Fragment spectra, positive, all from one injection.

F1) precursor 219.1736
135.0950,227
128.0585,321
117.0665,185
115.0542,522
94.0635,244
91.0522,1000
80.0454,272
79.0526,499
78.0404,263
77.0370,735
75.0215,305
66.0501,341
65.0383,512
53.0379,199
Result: The ion is C15H23O+. A better scan would help confirm this. Much of the strong signal is not assigned to this ion. Observed at 1.8 min.

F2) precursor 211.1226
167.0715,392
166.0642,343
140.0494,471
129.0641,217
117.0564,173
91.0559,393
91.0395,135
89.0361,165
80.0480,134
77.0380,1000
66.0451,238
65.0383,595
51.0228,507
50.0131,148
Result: Ion C14H15N2+, likely [M+H]+ of C14H14N2; structure open. Observed at 1.8 min.
Possible structures for C14H14N2 [M+H]+ (probability): N,N-diphenylaziridin-1-amine, c1ccc(N(c2ccccc2)N2CC2)cc1, p=7% | 2-ethenyl-1,1-diphenylhydrazine, C=CNN(c1ccccc1)c1ccccc1, p=5% | other, p=88%
Assigned peaks: 166.0642 = C12H8N+ loss of C2H7N | 140.0494 = C10H6N+ loss of C4H9N | 80.0480 = C5H6N+ | 77.0380 = C6H5+ | 65.0383 = C5H5+ | 51.0228 = C4H3+

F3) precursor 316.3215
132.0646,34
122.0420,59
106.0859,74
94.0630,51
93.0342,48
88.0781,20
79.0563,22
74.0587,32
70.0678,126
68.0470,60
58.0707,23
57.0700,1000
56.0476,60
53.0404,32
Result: The ion is C19H42NO2+. A better scan would help confirm this. Observed at 2.2 min.
Assigned peaks: 106.0859 = C4H12NO2+ | 57.0700 = C4H9+

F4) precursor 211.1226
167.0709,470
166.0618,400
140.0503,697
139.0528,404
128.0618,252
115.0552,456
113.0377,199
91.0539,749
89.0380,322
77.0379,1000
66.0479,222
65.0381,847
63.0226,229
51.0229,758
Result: Ion C14H15N2+, likely [M+H]+ of C14H14N2; structure open. Observed at 1.8 min.
Possible structures for C14H14N2 [M+H]+ (probability): N,N-diphenylaziridin-1-amine, c1ccc(N(c2ccccc2)N2CC2)cc1, p=7% | 2-ethenyl-1,1-diphenylhydrazine, C=CNN(c1ccccc1)c1ccccc1, p=5% | other, p=88%
Assigned peaks: 140.0503 = C10H6N+ loss of C4H9N | 139.0528 = C11H7+ loss of C3H8N2 | 115.0552 = C9H7+ loss of C5H8N2 | 113.0377 = C9H5+ loss of C5H10N2 | 91.0539 = C7H7+ | 89.0380 = C7H5+ | 77.0379 = C6H5+ | 65.0381 = C5H5+ | 63.0226 = C5H3+ | 51.0229 = C4H3+

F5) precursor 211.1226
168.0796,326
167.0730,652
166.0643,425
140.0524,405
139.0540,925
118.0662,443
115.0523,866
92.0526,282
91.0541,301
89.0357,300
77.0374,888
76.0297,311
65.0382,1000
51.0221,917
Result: Ion C14H15N2+, likely [M+H]+ of C14H14N2; structure open. Observed at 1.8 min.
Possible structures for C14H14N2 [M+H]+ (probability): N,N-diphenylaziridin-1-amine, c1ccc(N(c2ccccc2)N2CC2)cc1, p=7% | 2-ethenyl-1,1-diphenylhydrazine, C=CNN(c1ccccc1)c1ccccc1, p=5% | other, p=88%
Assigned peaks: 168.0796 = C12H10N+ loss of C2H5N | 166.0643 = C12H8N+ loss of C2H7N | 139.0540 = C11H7+ loss of C3H8N2 | 118.0662 = C8H8N+ loss of C6H7N | 115.0523 = C9H7+ loss of C5H8N2 | 91.0541 = C7H7+ | 77.0374 = C6H5+ | 65.0382 = C5H5+ | 51.0221 = C4H3+

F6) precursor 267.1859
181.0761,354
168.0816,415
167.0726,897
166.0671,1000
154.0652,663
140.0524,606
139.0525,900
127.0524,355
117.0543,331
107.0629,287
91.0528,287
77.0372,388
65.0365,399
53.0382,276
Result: Probably not a sample metabolite as such: calcium adduct ion, CaC14H29NO+. Observed at 1.8 min.

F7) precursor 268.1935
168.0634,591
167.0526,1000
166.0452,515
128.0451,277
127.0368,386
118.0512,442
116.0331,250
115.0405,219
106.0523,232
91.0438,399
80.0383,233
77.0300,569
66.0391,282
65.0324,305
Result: Not annotated. Observed at 1.9 min.

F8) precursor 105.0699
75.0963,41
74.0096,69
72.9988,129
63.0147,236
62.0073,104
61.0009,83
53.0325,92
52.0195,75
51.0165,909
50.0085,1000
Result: The ion is C8H9+. Much of the strong signal is not assigned to this ion. Observed at 1.9 min.

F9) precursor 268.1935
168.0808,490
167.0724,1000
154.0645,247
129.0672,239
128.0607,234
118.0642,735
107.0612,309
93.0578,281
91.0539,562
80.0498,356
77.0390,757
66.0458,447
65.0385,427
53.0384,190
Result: Low-mass fragments fit 80.0498 C5H6N+, 77.0390 C6H5+, 65.0385 C5H5+. Observed at 1.8 min.

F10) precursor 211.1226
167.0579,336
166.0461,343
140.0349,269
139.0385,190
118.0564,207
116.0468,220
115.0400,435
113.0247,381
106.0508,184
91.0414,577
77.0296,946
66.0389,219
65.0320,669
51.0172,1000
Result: Best ion formula, uncertain: C14H15N2+. A better scan would help confirm this. Much of the strong signal is not assigned to this ion. Observed at 1.9 min.

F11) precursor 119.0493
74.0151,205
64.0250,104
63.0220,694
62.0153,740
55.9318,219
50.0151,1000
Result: Ion C8H7O+, likely [M+H]+ of C8H6O; structure open. Observed at 2.2 min.
Assigned peaks: 63.0220 = C5H3+ loss of C3H4O

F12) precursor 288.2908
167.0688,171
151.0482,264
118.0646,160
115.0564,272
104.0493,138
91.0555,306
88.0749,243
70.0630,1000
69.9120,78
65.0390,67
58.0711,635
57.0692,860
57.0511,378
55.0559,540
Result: The ion is C17H38NO2+. A better scan would help confirm this. Much of the strong signal is not assigned to this ion. Observed at 2.1 min.

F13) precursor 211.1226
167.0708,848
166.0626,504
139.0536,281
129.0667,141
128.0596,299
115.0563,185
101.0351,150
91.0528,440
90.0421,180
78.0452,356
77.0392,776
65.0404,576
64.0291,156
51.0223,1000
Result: Ion C14H15N2+, likely [M+H]+ of C14H14N2; structure open. Observed at 1.8 min.
Possible structures for C14H14N2 [M+H]+ (probability): N,N-diphenylaziridin-1-amine, c1ccc(N(c2ccccc2)N2CC2)cc1, p=7% | 2-ethenyl-1,1-diphenylhydrazine, C=CNN(c1ccccc1)c1ccccc1, p=5% | other, p=88%
Assigned peaks: 139.0536 = C11H7+ loss of C3H8N2 | 91.0528 = C7H7+ | 77.0392 = C6H5+ | 51.0223 = C4H3+

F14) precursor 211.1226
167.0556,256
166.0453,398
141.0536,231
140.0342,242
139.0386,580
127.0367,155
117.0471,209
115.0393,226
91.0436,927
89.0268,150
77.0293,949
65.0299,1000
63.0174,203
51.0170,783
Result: Best ion formula, uncertain: C14H15N2+. A better scan would help confirm this. Much of the strong signal is not assigned to this ion. Observed at 1.9 min.

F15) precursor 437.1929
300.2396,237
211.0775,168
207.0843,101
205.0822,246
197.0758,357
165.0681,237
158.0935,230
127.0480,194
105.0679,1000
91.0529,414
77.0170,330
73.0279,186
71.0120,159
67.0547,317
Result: Best ion formula, uncertain: C24H30NaO6+. A better scan would help confirm this. Observed at 2.2 min.
Possible structures for C24H30O6 [M+Na]+ (probability): Eplerenone, COC(=O)C1CC2=CC(=O)CCC2(C)C23OC2CC2(C)C(CCC24CCC(=O)O4)C13, p=24% | other, p=76%
Assigned peaks: 207.0843 = C8H15O6+ | 205.0822 = C10H14NaO3+ | 197.0758 = C8H14NaO4+ | 73.0279 = C3H5O2+ | 71.0120 = C3H3O2+ | 67.0547 = C5H7+

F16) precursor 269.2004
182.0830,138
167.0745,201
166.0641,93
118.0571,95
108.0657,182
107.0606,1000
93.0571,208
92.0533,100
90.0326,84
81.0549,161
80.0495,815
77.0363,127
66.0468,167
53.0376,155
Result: Likely 6PPD, CC(C)CC(C)Nc1ccc(Nc2ccccc2)cc1 (C18H24N2, [M+H]+). Class: Organonitrogen compounds. Observed at 1.8 min.
Possible structures for C18H24N2 [M+H]+ (probability): 6PPD, CC(C)CC(C)Nc1ccc(Nc2ccccc2)cc1, p=87% | 4-N-hexan-2-yl-1-N-phenylbenzene-1,4-diamine, CCCCC(C)Nc1ccc(Nc2ccccc2)cc1, p=4% | other, p=9%
Assigned peaks: 107.0606 = C6H7N2+ | 90.0326 = C6H4N+ | 80.0495 = C5H6N+ | 53.0376 = C4H5+

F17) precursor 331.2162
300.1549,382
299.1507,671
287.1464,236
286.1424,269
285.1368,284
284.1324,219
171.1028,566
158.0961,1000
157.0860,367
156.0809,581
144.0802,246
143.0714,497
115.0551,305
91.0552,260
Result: [M]+ of C23H27N2; best candidate, uncertain: CN1C(=CC2=[N+](C)c3ccccc3C2(C)C)C(C)(C)c2ccccc21. Observed at 1.8 min.
Possible structures for C23H27N2 [M]+ (probability): CN1C(=CC2=[N+](C)c3ccccc3C2(C)C)C(C)(C)c2ccccc21, p=59% | other, p=41%
Assigned peaks: 158.0961 = C11H12N+ | 156.0809 = C11H10N+ | 144.0802 = C10H10N+ | 115.0551 = C9H7+ | 91.0552 = C7H7+

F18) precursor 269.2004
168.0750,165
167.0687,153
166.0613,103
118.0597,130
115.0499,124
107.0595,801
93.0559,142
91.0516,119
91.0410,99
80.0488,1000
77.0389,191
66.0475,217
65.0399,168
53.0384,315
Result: Likely 6PPD, CC(C)CC(C)Nc1ccc(Nc2ccccc2)cc1 (C18H24N2, [M+H]+). Observed at 1.8 min.
Possible structures for C18H24N2 [M+H]+ (probability): 6PPD, CC(C)CC(C)Nc1ccc(Nc2ccccc2)cc1, p=86% | 4-N-hexan-2-yl-1-N-phenylbenzene-1,4-diamine, CCCCC(C)Nc1ccc(Nc2ccccc2)cc1, p=4% | other, p=10%
Assigned peaks: 107.0595 = C6H7N2+ | 80.0488 = C5H6N+ | 77.0389 = C6H5+ phenyl | 65.0399 = C5H5+ | 53.0384 = C4H5+

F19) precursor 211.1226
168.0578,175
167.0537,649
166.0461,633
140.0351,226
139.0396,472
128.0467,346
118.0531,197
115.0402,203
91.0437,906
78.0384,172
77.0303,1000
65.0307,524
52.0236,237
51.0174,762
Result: Best ion formula, uncertain: C14H15N2+. A better scan would help confirm this. Much of the strong signal is not assigned to this ion. Observed at 1.9 min.

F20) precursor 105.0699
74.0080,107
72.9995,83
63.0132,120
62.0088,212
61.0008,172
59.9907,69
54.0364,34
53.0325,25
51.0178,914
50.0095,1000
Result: The ion is C8H9+. Much of the strong signal is not assigned to this ion. Observed at 1.9 min.

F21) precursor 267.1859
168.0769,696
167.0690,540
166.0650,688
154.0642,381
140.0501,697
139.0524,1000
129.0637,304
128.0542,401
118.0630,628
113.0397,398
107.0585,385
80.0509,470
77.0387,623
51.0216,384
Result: The ion is C18H23N2+. A better scan would help confirm this. Observed at 1.8 min.
Assigned peaks: 166.0650 = C12H8N+ | 154.0642 = C11H8N+ | 140.0501 = C10H6N+ | 139.0524 = C11H7+ | 113.0397 = C9H5+ | 107.0585 = C6H7N2+ | 77.0387 = C6H5+ | 51.0216 = C4H3+

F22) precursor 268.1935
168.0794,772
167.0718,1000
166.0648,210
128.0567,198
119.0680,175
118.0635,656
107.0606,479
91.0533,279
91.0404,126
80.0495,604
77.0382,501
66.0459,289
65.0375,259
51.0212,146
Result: No annotation. Observed at 1.8 min.

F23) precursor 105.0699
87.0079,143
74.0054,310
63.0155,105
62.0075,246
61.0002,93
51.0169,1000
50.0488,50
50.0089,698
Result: The ion is C8H9+. Much of the strong signal is not assigned to this ion. Observed at 1.9 min.

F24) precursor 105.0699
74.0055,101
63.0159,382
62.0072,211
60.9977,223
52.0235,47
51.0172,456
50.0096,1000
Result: The ion is C8H9+. Much of the strong signal is not assigned to this ion. Observed at 2.0 min.

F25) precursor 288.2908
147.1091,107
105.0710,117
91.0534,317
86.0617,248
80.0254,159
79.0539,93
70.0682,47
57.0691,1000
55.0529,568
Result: The ion is C17H38NO2+. A better scan would help confirm this. Observed at 2.1 min.
Assigned peaks: 79.0539 = C6H7+ | 57.0691 = C4H9+ | 55.0529 = C4H7+

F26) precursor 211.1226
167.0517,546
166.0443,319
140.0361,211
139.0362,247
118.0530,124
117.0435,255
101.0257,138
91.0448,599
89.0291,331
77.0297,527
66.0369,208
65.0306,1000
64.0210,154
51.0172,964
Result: Best ion formula, uncertain: C14H15N2+. A better scan would help confirm this. Much of the strong signal is not assigned to this ion. Observed at 1.9 min.

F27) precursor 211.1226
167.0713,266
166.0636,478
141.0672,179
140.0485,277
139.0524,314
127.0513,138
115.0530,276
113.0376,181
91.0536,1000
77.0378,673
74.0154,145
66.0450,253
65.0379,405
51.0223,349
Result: Ion C14H15N2+, likely [M+H]+ of C14H14N2; structure open. Observed at 1.8 min.
Possible structures for C14H14N2 [M+H]+ (probability): N,N-diphenylaziridin-1-amine, c1ccc(N(c2ccccc2)N2CC2)cc1, p=7% | 2-ethenyl-1,1-diphenylhydrazine, C=CNN(c1ccccc1)c1ccccc1, p=5% | other, p=88%
Assigned peaks: 166.0636 = C12H8N+ loss of C2H7N | 140.0485 = C10H6N+ loss of C4H9N | 139.0524 = C11H7+ loss of C3H8N2 | 115.0530 = C9H7+ loss of C5H8N2 | 113.0376 = C9H5+ loss of C5H10N2 | 91.0536 = C7H7+ | 77.0378 = C6H5+ | 65.0379 = C5H5+ | 51.0223 = C4H3+

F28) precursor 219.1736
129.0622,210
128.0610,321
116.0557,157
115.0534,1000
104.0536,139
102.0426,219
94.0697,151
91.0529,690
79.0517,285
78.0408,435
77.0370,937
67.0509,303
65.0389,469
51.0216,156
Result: Ion C15H23O+, likely [M+H]+ of C15H22O; structure open. A better scan would help confirm this. Observed at 1.8 min.
Assigned peaks: 115.0534 = C9H7+ | 91.0529 = C7H7+ | 77.0370 = C6H5+ | 65.0389 = C5H5+ | 51.0216 = C4H3+

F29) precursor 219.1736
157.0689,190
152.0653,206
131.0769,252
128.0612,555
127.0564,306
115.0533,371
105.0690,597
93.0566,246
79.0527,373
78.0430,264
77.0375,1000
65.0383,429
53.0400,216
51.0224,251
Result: Best ion formula, uncertain: C15H23O+. Observed at 1.8 min.
Assigned peaks: 115.0533 = C9H7+ | 105.0690 = C8H9+ | 79.0527 = C6H7+ | 77.0375 = C6H5+ | 65.0383 = C5H5+ | 53.0400 = C4H5+ | 51.0224 = C4H3+

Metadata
Sample origin: Antarctic bacteria
Acquired on: Agilent QTOF
Study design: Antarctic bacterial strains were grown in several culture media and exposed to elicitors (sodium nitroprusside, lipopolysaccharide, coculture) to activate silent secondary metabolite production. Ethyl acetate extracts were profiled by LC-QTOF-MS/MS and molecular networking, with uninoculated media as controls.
Medium: ISP4
Treatment: sodium nitroprusside (SNP)
Dataset: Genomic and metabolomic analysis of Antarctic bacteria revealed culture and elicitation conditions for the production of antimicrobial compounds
Keywords: Metabolome, Antarctic, Bacteria
